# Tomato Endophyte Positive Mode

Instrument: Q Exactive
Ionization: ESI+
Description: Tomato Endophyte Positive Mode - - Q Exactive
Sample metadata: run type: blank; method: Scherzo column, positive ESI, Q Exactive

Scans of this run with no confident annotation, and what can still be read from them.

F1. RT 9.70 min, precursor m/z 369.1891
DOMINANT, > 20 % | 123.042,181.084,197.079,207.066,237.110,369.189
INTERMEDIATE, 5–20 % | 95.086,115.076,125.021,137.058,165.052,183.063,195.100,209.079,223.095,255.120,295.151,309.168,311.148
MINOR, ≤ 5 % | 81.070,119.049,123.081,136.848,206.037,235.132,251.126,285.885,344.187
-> Likely formula C17H30O7 ([M+Na]+, ion C17H30NaO7+). (p = 0.79).
Peak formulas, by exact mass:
369.189 = C17H30NaO7+ (precursor)
309.168 = C15H26NaO5+ (loss of C2H4O2)
295.151 = C14H24NaO5+ (loss of C3H6O2)
255.120 = C11H20NaO5+
251.126 = C12H20NaO4+
237.110 = C11H18NaO4+
235.132 = C14H19O3+
223.095 = C10H16NaO4+
209.079 = C9H14NaO4+
197.079 = C8H14NaO4+
195.100 = C9H16NaO3+
183.063 = C7H12NaO4+
181.084 = C8H14NaO3+
165.052 = C7H10NaO3+
137.058 = C6H10NaO2+
125.021 = C4H6NaO3+
123.081 = C8H11O+
123.042 = C5H8NaO2+
119.049 = C8H7O+
115.076 = C6H11O2+
95.086 = C7H11+
81.070 = C6H9+

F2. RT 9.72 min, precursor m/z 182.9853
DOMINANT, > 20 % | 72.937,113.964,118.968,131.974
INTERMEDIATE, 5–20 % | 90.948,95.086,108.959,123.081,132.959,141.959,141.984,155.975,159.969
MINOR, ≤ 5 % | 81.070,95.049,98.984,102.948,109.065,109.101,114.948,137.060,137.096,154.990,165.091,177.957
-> Likely inorganic or metal-containing ion. (p = 0.80)

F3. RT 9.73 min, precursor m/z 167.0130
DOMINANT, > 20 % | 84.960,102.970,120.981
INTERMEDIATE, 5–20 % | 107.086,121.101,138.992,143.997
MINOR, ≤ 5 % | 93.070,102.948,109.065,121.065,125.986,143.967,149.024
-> Likely inorganic or metal-containing ion. A better scan would help confirm this. (p = 0.78)

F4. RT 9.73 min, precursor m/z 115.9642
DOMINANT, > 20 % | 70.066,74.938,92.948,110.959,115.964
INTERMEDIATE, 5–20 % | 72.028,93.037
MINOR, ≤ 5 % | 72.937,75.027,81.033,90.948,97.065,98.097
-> Likely inorganic or metal-containing ion. (p = 0.80)

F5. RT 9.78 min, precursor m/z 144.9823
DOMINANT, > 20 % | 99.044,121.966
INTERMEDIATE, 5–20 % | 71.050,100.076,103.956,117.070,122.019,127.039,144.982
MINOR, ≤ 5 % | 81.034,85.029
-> Likely inorganic or metal-containing ion. A better scan would help confirm this. (p = 0.78)

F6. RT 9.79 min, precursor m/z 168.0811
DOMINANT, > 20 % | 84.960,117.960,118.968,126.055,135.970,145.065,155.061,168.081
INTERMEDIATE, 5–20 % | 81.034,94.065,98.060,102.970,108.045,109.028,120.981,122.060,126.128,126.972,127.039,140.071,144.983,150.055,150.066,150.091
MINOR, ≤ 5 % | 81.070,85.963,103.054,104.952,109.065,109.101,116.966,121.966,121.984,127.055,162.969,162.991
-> Unknown.

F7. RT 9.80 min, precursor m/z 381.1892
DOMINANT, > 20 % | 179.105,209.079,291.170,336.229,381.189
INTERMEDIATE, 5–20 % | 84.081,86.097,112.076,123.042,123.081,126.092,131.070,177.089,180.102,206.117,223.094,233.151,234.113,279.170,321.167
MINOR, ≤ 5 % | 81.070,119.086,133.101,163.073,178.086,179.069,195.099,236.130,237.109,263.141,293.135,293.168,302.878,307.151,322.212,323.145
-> Small ions: 133.101 C10H13+, 131.070 C6H11O3+, 126.092 C7H12NO+, 123.081 C8H11O+, 119.086 C9H11+, 86.097 C5H12N+, 84.081 C5H10N+, 81.070 C6H9+.

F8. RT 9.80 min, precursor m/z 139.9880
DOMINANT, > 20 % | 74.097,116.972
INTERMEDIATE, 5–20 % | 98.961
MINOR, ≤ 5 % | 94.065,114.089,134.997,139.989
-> Likely inorganic or metal-containing ion. (p = 0.80)

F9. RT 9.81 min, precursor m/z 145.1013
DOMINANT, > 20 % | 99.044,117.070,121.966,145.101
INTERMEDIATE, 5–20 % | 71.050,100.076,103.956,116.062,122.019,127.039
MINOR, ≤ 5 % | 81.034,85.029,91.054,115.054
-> Tentative composition C11H13+. Possibly formed in the source. Some main peaks are unassigned, so the spectrum may be mixed.

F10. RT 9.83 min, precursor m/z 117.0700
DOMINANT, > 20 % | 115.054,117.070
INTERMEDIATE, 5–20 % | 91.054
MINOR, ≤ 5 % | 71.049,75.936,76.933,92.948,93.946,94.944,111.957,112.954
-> The ion is C9H9+.

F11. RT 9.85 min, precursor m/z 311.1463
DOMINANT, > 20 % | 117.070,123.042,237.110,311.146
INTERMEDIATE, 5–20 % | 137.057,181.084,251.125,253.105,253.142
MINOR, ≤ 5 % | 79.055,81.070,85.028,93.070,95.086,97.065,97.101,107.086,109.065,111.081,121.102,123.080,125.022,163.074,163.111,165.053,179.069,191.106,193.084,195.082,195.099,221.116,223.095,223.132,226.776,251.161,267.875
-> Likely formula C14H24O6 ([M+Na]+, ion C14H24NaO6+). (p = 0.70).
Peak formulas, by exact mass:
311.146 = C14H24NaO6+ (precursor)
253.142 = C12H22NaO4+ (loss of C2H2O2)
253.105 = C11H18NaO5+ (loss of C3H6O)
251.125 = C12H20NaO4+ (loss of C2H4O2)
237.110 = C11H18NaO4+ (loss of C3H6O2)
195.099 = C9H16NaO3+
181.084 = C8H14NaO3+
179.069 = C8H12NaO3+
137.057 = C6H10NaO2+
123.042 = C5H8NaO2+
117.070 = C9H9+
97.065 = C6H9O+
95.086 = C7H11+

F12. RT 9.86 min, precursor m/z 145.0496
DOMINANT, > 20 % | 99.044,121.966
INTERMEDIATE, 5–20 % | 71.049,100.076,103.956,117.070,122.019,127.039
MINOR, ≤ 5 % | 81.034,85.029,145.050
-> The ion is C6H9O4+. Some main peaks are unassigned, so the spectrum may be mixed.

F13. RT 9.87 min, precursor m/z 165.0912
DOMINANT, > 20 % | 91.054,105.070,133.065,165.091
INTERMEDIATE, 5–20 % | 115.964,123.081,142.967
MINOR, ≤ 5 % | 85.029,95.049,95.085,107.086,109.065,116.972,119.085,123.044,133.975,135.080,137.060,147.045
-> Likely formula C10H12O2 ([M+H]+, ion C10H13O2+). (p = 0.73).
Ranked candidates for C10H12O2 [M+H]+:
Methyl 3-phenylpropionate, COC(=O)CCc1ccccc1 0.27
not listed 0.73
Peak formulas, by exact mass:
165.091 = C10H13O2+ (precursor)
133.065 = C9H9O+ (loss of CH4O)
123.081 = C8H11O+ (loss of C2H2O)
119.085 = C9H11+ (loss of CH2O2)
105.070 = C8H9+ (loss of C2H4O2)
91.054 = C7H7+ (loss of C3H6O2)

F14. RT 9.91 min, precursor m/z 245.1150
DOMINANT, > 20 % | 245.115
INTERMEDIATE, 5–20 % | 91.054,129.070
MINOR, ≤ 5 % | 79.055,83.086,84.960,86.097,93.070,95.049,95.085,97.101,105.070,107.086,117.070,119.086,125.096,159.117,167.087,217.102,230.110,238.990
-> Small ions: 159.117 C12H15+, 119.086 C9H11+, 117.070 C9H9+, 107.086 C8H11+, 105.070 C8H9+, 97.101 C7H13+, 95.085 C7H11+, 95.049 C6H7O+, 93.070 C7H9+, 91.054 C7H7+, 86.097 C5H12N+, 83.086 C6H11+, 79.055 C6H7+.

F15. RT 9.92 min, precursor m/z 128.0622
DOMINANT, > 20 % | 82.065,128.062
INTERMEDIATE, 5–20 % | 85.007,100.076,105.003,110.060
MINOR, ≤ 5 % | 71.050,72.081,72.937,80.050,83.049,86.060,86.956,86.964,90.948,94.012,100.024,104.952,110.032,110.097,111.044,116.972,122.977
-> No annotation.

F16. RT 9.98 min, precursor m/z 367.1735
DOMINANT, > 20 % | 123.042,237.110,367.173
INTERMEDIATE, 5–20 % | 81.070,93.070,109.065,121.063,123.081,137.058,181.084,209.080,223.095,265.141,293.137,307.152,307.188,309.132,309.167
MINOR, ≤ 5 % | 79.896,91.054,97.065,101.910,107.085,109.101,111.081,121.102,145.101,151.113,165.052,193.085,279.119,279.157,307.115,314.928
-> Likely formula C17H28O7 ([M+Na]+, ion C17H28NaO7+). A better scan would help confirm this. (p = 0.82).
Peak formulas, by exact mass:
367.173 = C17H28NaO7+ (precursor)
309.167 = C15H26NaO5+ (loss of C2H2O2)
309.132 = C14H22NaO6+ (loss of C3H6O)
307.152 = C15H24NaO5+ (loss of C2H4O2)
307.115 = C14H20NaO6+ (loss of C3H8O)
293.137 = C14H22NaO5+ (loss of C3H6O2)
279.157 = C14H24NaO4+ (loss of C3H4O3)
265.141 = C13H22NaO4+
237.110 = C11H18NaO4+
223.095 = C10H16NaO4+
209.080 = C9H14NaO4+
193.085 = C9H14NaO3+
181.084 = C8H14NaO3+
165.052 = C7H10NaO3+
151.113 = C10H15O+
145.101 = C11H13+
137.058 = C6H10NaO2+
123.081 = C8H11O+
123.042 = C5H8NaO2+
121.102 = C9H13+
121.063 = C6H10NaO+
111.081 = C7H11O+
109.101 = C8H13+
109.065 = C7H9O+
107.085 = C8H11+
97.065 = C6H9O+
93.070 = C7H9+
91.054 = C7H7+
81.070 = C6H9+
